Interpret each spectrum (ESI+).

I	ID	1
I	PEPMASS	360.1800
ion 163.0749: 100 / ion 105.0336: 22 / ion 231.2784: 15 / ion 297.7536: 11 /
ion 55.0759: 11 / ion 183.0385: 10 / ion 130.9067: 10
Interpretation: Ion formula probably C20H26NO5+. RT = 673 s CE 30.
Assigned peaks: 105.0336: C7H5O+ | 163.0749: C10H11O2+
Possible structures for C20H22O5 [M+NH4]+ (probability): Di(propylene glycol) dibenzoate, CC(COCC(C)OC(=O)c1ccccc1)OC(=O)c1ccccc1 44% | 2-(2-benzoyloxypropoxy)propyl benzoate, CC(COC(=O)c1ccccc1)OCC(C)OC(=O)c1ccccc1 4% | none of these 52%

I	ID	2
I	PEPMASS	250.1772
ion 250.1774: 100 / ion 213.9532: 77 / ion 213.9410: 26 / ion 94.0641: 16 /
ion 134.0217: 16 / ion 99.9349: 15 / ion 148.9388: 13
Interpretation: Ion formula C13H25NNaO2+; adduct and structure open. This ion alone may not settle the call. RT = 673 s CE 30.

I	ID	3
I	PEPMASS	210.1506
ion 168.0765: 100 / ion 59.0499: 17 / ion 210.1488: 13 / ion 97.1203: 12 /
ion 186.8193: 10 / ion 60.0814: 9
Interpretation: Low-mass fragments fit 60.0814 C3H10N+. Formula: undetermined. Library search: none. The spectrum may be mixed. RT = 674 s CE 30.

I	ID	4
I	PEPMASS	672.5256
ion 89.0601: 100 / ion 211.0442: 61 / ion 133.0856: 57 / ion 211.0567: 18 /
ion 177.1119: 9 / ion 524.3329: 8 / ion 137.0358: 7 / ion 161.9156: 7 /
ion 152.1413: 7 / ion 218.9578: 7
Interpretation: [M+NH4]+ of C34H70O11; a weak lead is CCCCCCCCCCCCCCOCCOCCOCCOCCOCCOCCOCCOCCOCCOCCO or something close to it. Likely class: Organooxygen compounds. RT = 674 s CE 30.
Assigned peaks: 89.0601: C4H9O2+ | 133.0856: C6H13O3+ | 177.1119: C8H17O4+ | 211.0442: C6H11O8+
Possible structures for C34H70O11 [M+NH4]+ (probability): CCCCCCCCCCCCCCOCCOCCOCCOCCOCCOCCOCCOCCOCCOCCO 37% | none of these 63%

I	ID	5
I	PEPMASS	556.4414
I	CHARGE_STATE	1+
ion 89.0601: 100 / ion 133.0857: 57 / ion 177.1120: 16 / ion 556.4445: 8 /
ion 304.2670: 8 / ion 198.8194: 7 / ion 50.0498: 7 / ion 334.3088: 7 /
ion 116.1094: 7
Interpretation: [M+NH4]+ of C28H58O9; a weak lead is Octaethylene glycol monododecyl ether, CCCCCCCCCCCCOCCOCCOCCOCCOCCOCCOCCOCCO or something close to it. RT = 675 s CE 30.
Assigned peaks: 89.0601: C4H9O2+ | 133.0857: C6H13O3+ | 177.1120: C8H17O4+ | 556.4445: C28H62NO9+ precursor
Possible structures for C28H58O9 [M+NH4]+ (probability): Octaethylene glycol monododecyl ether, CCCCCCCCCCCCOCCOCCOCCOCCOCCOCCOCCOCCO 40% | none of these 60%

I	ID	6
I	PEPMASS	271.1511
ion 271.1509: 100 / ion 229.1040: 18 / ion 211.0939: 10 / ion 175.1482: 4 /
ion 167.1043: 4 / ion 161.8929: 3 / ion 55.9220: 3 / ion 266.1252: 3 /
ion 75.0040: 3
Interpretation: Mass differences fit C3H6 to 229.1040. Formula: undetermined. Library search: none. RT = 676 s CE 30.

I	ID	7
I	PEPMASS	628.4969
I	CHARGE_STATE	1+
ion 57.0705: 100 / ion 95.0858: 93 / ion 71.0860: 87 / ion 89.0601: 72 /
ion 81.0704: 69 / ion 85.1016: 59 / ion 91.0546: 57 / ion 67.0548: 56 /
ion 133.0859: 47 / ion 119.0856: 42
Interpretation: Ion C32H70NO10+, likely [M+NH4]+ of C32H66O10; structure open. A better scan would help confirm this. The spectrum may be mixed. RT = 676 s CE 30.
Assigned peaks: 57.0705: C4H9+ | 67.0548: C5H7+ | 71.0860: C5H11+ | 81.0704: C6H9+ | 85.1016: C6H13+ | 89.0601: C4H9O2+ | 91.0546: C7H7+ | 95.0858: C7H11+ | 119.0856: C9H11+ | 133.0859: C6H13O3+
Possible structures for C32H66O10 [M+NH4]+ (probability): CCCCCCCCCCCCCCOCCOCCOCCOCCOCCOCCOCCOCCOCCO 28% | CCCCCCCOCCOCCOCCOCCOCCOCCOCCOCCOCCOCCCCCCC 6% | none of these 66%

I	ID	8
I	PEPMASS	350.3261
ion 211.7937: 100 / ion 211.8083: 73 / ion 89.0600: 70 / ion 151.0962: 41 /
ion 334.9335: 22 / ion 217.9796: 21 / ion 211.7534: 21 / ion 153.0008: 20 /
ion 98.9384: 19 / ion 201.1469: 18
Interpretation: Ion formula probably C19H44NO4+. Some main peaks are unassigned, so the spectrum may be mixed. RT = 676 s CE 30.

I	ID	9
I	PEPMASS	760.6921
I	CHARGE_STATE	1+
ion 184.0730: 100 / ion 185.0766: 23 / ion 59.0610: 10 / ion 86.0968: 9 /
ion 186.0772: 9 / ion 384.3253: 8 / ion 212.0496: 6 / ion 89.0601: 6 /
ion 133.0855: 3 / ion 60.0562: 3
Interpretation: Low-mass fragments fit 89.0601 C4H9O2+, 86.0968 C5H12N+. Formula: undetermined. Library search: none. The spectrum may be mixed. RT = 676 s CE 30.

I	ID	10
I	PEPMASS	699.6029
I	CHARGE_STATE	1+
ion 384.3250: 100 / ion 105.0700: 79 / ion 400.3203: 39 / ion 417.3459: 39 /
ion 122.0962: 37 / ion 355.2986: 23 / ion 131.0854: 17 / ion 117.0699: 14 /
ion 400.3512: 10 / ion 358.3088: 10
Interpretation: Ion formula probably C44H79N2O4+. RT = 677 s CE 30.
Assigned peaks: 105.0700: C8H9+ | 117.0699: C9H9+ | 122.0962: C8H12N+ | 131.0854: C10H11+ | 400.3203: C26H42NO2+
Possible structures for C44H78N2O4 [M+H]+ (probability): CCCCCCC(O)CC=CCCCCCCCC(=O)NCc1cccc(CNC(=O)CCCCCCCCCCC(O)CCCCCC)c1 (in silico) 15% | none of these 85%

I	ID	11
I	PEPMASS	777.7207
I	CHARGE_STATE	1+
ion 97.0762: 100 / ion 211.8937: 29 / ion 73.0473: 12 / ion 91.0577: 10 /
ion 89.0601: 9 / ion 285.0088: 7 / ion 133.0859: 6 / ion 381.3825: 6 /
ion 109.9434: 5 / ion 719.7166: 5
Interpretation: Low-mass fragments fit 133.0859 C6H13O3+, 97.0762 C5H9N2+, 89.0601 C4H9O2+. Formula: undetermined. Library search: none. RT = 677 s CE 30.

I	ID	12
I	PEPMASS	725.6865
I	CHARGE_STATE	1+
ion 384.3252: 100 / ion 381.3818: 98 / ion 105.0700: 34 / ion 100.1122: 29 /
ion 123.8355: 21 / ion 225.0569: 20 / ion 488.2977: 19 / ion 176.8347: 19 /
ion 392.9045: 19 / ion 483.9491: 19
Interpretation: Low-mass fragments fit 105.0700 C8H9+, 100.1122 C6H14N+. Formula: undetermined. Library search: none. The spectrum may be mixed. RT = 678 s CE 30.

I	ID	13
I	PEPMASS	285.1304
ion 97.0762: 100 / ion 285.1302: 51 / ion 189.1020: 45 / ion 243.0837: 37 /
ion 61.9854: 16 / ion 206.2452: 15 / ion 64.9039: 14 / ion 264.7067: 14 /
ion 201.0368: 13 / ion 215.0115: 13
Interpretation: Mass differences fit C3H6 to 243.0837. Formula: undetermined. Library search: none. RT = 678 s CE 30.

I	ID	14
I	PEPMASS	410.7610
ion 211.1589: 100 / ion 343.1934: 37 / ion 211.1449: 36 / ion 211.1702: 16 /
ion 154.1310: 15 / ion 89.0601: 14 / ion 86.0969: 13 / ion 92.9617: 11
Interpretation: Low-mass fragments fit 89.0601 C4H9O2+, 86.0969 C5H12N+. Formula: undetermined. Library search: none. RT = 678 s CE 30.

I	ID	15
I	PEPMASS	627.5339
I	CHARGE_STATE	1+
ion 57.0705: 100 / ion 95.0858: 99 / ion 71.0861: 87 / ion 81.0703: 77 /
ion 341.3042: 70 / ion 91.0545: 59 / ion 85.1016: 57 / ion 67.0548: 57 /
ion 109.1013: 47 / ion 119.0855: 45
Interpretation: Ion formula probably C41H71O4+. RT = 678 s CE 30.
Assigned peaks: 57.0705: C4H9+ | 67.0548: C5H7+ | 71.0861: C5H11+ | 81.0703: C6H9+ | 85.1016: C6H13+ | 91.0545: C7H7+ | 95.0858: C7H11+ | 109.1013: C8H13+ | 119.0855: C9H11+

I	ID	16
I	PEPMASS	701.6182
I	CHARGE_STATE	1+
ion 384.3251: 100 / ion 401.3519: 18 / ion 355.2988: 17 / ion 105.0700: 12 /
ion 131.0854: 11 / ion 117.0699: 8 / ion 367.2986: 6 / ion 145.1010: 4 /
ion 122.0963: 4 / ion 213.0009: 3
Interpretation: Ion formula probably C44H81N2O4+. RT = 679 s CE 30.

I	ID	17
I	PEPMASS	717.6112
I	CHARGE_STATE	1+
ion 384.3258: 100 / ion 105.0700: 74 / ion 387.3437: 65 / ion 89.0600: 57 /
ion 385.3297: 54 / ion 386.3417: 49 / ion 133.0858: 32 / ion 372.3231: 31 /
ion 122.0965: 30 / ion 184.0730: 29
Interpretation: Low-mass fragments fit 133.0858 C6H13O3+, 122.0965 C8H12N+, 105.0700 C8H9+, 89.0600 C4H9O2+. Formula: undetermined. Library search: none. The spectrum may be mixed. RT = 681 s CE 30.

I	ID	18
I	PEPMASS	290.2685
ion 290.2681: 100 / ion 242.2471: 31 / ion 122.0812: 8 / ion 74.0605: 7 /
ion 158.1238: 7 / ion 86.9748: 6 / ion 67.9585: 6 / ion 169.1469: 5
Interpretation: Ion C16H36NO3+, likely [M+H]+ of C16H35NO3; structure open. RT = 682 s CE 30.

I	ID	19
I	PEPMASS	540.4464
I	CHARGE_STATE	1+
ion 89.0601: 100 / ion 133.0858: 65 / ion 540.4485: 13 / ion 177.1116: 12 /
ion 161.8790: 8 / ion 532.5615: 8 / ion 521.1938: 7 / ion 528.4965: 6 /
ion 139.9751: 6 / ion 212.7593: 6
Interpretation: Ion formula probably C28H62NO8+. The call may need more than this one scan. RT = 682 s CE 30.
Possible structures for C28H58O8 [M+NH4]+ (probability): Poly THF n7, OCCCCOCCCCOCCCCOCCCCOCCCCOCCCCOCCCCO 14% | none of these 86%

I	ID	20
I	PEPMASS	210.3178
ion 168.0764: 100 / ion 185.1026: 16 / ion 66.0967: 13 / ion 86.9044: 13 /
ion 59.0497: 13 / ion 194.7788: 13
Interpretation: Formula: undetermined. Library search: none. The spectrum may be mixed. RT = 682 s CE 30.

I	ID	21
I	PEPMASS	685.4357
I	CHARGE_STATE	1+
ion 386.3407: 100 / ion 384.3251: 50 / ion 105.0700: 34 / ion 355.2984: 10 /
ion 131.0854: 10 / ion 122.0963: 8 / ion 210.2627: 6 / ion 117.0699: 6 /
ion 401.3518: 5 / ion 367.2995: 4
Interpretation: Ion formula probably C42H63NaO4P+. This ion alone may not settle the call. The spectrum may be mixed. RT = 683 s CE 30.

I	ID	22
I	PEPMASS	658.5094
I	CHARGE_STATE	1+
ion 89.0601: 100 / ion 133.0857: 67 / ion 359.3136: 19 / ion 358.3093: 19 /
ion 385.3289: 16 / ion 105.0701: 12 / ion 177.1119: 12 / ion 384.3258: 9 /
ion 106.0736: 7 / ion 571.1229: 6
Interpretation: Ion C33H72NO11+, likely [M+NH4]+ of C33H68O11; structure open. RT = 684 s CE 30.
Assigned peaks: 89.0601: C4H9O2+ | 105.0701: C8H9+ | 133.0857: C6H13O3+ | 177.1119: C8H17O4+
Possible structures for C33H68O11 [M+NH4]+ (probability): C13-Alcohol-10-ethoxylate, CCCCCCCCCCCCCOCCOCCOCCOCCOCCOCCOCCOCCOCCOCCO 20% | none of these 80%

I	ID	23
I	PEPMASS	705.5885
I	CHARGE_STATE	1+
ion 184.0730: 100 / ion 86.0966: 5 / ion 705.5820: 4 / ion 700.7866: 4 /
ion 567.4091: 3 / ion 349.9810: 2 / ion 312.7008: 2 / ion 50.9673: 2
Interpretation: Ion C39H82N2O6P+, likely [M+H]+ of C39H81N2O6P; structure open. RT = 685 s CE 30.
Assigned peaks: 86.0966: C5H12N+ | 184.0730: C5H15NO4P+

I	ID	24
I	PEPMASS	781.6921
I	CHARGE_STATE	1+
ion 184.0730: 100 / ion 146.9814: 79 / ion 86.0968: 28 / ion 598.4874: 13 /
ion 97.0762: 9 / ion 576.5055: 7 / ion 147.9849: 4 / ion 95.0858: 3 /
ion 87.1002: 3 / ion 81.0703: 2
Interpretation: Low-mass fragments fit 97.0762 C5H9N2+, 86.0968 C5H12N+. Formula: undetermined. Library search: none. The spectrum may be mixed. RT = 686 s CE 30.

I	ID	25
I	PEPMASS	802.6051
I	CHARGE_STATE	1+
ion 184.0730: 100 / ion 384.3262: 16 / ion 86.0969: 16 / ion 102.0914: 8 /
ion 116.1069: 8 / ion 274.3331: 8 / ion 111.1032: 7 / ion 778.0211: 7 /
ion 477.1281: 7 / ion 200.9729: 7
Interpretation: Low-mass fragments fit 116.1069 C6H14NO+, 102.0914 C5H12NO+, 86.0969 C5H12N+. Formula: undetermined. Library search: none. RT = 686 s CE 30.

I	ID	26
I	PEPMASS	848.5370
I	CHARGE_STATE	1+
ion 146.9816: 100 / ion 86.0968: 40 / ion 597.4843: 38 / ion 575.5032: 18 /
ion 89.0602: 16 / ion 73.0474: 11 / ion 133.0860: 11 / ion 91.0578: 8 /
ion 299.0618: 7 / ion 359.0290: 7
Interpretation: Low-mass fragments fit 133.0860 C6H13O3+, 89.0602 C4H9O2+, 86.0968 C5H12N+. Formula: undetermined. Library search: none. RT = 687 s CE 30.

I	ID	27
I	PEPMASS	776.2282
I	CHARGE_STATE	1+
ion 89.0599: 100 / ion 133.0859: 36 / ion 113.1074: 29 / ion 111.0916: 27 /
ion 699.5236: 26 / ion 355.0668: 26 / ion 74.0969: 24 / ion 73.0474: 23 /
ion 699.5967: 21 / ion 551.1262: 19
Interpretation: Low-mass fragments fit 133.0859 C6H13O3+, 113.1074 C6H13N2+, 111.0916 C6H11N2+, 89.0599 C4H9O2+, 74.0969 C4H12N+. Formula: undetermined. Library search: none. RT = 687 s CE 30.

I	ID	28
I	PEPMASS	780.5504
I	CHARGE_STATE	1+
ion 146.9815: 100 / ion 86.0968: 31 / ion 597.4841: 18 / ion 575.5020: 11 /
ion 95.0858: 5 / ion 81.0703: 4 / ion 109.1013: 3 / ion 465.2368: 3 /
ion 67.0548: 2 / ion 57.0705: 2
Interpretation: Ion C42H80NNaO8P+, likely [M+Na]+ of C42H80NO8P; structure open. RT = 688 s CE 30.
Assigned peaks: 81.0703: C6H9+ | 86.0968: C5H12N+ | 95.0858: C7H11+ | 146.9815: C2H5NaO4P+ | 575.5020: C35H68NaO4+ | 597.4841: C37H66NaO4+

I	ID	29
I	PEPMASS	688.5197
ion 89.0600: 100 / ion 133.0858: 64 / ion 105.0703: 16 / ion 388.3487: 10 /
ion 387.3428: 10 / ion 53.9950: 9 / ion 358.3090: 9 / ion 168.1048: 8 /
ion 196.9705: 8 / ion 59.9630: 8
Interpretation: Ion formula probably C34H74NO12+. The spectrum may be mixed. RT = 688 s CE 30.
Assigned peaks: 89.0600: C4H9O2+ | 105.0703: C8H9+ | 133.0858: C6H13O3+
Possible structures for C34H70O12 [M+NH4]+ (probability): CCCCCCCCCCCCOCCOCCOCCOCCOCCOCCOCCOCCOCCOCCOCCO 22% | CCCCCCCOCCOCCOCCOCCOCCOCCOCCOCCOCCOCCOCCOCCCCC 5% | CCCCCCOCCOCCOCCOCCOCCOCCOCCOCCOCCOCCOCCOCCCCCC 5% | CCCCCCCCCOCCOCCOCCOCCOCCOCCOCCOCCOCCOCCOCCOCCC 4% | CCCCCCCCOCCOCCOCCOCCOCCOCCOCCOCCOCCOCCOCCOCCCC 4% | none of these 60%

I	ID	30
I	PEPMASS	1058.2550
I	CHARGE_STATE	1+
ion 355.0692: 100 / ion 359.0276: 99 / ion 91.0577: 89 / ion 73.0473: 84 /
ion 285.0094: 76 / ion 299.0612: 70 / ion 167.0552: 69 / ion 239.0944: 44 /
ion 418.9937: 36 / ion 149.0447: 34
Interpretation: Low-mass fragments fit 149.0447 C5H9O5+. Formula: undetermined. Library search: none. RT = 688 s CE 30.

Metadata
Acquired on: Thermo Q Exactive HF-X Orbitrap
Method: reversed phase C30, polarity switching
Run type: pooled QC
Sample: sec fraction: QC Pool; material: Blood (plasma); chromatography: Reversed phase; Thermo Accucore C30 (150 x 2.1 mm, 2.6 µm)
Project: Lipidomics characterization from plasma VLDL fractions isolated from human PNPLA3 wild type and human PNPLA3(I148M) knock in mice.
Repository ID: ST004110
